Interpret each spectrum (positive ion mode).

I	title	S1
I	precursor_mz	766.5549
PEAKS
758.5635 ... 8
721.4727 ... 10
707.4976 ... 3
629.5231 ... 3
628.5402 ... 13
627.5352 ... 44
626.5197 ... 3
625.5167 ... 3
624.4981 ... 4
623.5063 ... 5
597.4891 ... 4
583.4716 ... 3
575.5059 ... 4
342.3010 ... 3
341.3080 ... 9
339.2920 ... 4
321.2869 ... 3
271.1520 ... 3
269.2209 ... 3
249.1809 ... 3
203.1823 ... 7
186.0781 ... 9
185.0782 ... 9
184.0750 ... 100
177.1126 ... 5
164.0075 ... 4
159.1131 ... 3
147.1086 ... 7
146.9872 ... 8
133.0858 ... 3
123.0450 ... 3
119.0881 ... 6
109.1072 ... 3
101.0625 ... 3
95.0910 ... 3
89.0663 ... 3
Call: Best ion formula, uncertain: C40H81NO10P+. (p = 0.54). RT 548 s.
Peaks: m/z 624.4981 C33H71NO7P+

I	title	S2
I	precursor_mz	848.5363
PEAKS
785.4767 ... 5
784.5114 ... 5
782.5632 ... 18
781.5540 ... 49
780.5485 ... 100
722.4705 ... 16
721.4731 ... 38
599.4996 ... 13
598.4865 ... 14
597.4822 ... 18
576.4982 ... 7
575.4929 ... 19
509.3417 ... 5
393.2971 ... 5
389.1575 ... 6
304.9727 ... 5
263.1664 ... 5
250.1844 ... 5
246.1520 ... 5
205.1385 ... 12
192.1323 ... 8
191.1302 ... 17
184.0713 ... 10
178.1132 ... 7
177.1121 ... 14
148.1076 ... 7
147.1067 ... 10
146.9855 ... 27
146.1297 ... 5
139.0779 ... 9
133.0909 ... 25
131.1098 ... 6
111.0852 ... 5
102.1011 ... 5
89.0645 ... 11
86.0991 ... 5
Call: Best ion formula, uncertain: C45H80NNaO10P+. Another ion of the same compound would help confirm this. (p = 0.52). RT 586 s.
Peaks: m/z 146.9855 C4H4O4P+; m/z 191.1302 C12H17NO+•; m/z 263.1664 C16H23O3+; m/z 393.2971 C22H42NaO4+; m/z 598.4865 C38H64NO4+; m/z 722.4705 C38H70NNaO8P+

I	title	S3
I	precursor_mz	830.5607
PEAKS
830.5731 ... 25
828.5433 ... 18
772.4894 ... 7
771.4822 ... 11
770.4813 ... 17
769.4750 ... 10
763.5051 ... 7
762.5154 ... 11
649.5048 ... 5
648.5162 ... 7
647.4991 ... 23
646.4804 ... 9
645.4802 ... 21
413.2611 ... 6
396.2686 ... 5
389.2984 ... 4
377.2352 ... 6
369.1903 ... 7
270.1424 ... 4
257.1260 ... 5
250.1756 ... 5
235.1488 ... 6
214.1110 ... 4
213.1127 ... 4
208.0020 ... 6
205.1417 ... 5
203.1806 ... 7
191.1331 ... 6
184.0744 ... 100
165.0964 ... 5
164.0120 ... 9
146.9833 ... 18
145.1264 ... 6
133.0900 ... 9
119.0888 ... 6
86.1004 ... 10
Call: Ion C48H81NO8P+, likely [M+H-H2O]+ of C48H82NO9P; structure open. (p = 0.76). RT 595 s.
Peaks: m/z 146.9833 C4H4O4P+; m/z 164.0120 C4H7NO4P+; m/z 203.1806 C15H23+; m/z 213.1127 C11H17O4+; m/z 235.1488 C18H19+; m/z 645.4802 C42H63NO4+•; m/z 762.5154 C44H75O8P+•; m/z 763.5051 C47H72O6P+; m/z 772.4894 C44H71NO8P+; m/z 830.5731 C48H81NO8P+ precursor

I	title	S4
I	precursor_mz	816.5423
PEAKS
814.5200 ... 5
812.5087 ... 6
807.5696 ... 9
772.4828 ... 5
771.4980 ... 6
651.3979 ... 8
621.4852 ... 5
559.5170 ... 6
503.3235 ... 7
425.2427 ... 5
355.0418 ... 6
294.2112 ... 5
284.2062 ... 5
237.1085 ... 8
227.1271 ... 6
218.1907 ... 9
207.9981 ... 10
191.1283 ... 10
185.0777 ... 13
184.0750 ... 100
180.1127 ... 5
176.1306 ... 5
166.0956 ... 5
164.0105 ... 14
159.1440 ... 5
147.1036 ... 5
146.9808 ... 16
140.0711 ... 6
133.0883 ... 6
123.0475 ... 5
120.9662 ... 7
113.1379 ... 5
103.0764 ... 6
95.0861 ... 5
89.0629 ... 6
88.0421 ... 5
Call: Best ion formula, uncertain: C47H79NO8P+. RT 597 s.
Peaks: m/z 95.0861 C7H11+; m/z 103.0764 C5H11O2+; m/z 140.0711 C7H10NO2+; m/z 164.0105 C4H7NO4P+; m/z 191.1283 C9H19O4+; m/z 218.1907 C15H24N+; m/z 227.1271 C12H19O4+; m/z 651.3979 C36H60O8P+; m/z 771.4980 C45H72O8P+

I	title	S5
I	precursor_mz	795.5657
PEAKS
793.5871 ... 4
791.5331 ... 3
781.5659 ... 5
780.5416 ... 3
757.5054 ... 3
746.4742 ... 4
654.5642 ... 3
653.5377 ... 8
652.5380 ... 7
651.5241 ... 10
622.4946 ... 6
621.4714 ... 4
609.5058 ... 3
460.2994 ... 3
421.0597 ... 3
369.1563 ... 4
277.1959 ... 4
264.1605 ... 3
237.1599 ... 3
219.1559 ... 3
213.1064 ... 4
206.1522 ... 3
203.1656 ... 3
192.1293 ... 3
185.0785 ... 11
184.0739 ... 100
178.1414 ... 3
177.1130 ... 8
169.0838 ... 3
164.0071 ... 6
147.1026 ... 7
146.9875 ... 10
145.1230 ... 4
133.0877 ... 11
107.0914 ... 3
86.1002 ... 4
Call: Best ion formula, uncertain: C45H81NO8P+. RT 594 s.

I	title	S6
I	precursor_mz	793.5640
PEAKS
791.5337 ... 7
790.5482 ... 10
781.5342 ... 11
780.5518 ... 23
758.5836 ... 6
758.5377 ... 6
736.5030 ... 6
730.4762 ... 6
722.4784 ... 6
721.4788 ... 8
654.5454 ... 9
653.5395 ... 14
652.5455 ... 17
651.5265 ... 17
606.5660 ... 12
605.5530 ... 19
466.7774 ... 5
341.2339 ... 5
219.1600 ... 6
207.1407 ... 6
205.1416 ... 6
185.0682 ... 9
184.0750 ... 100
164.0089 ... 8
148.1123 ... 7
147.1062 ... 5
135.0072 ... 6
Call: Best ion formula, uncertain: C41H82N2O10P+. (p = 0.60). RT 500 s.
Peaks: m/z 148.1123 C10H14N+; m/z 185.0682 C4H14N2O4P+; m/z 219.1600 C11H23O4+; m/z 651.5265 C38H72N2O4P+; m/z 652.5455 C39H75NO4P+; m/z 654.5454 C35H77NO7P+; m/z 721.4788 C36H70N2O10P+; m/z 758.5377 C41H77NO9P+

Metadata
Sample origin: Mus musculus
Instrument: maXis 4G
Study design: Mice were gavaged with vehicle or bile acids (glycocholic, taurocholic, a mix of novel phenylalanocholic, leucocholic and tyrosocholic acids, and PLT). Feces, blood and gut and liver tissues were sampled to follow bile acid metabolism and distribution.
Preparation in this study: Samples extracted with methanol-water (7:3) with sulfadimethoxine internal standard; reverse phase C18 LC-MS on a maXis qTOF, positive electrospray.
Extract: methanol-water (7:3)
Treatment: taurocholic acid gavage
Material: esophagus
Study: Bile acids gavage experiment
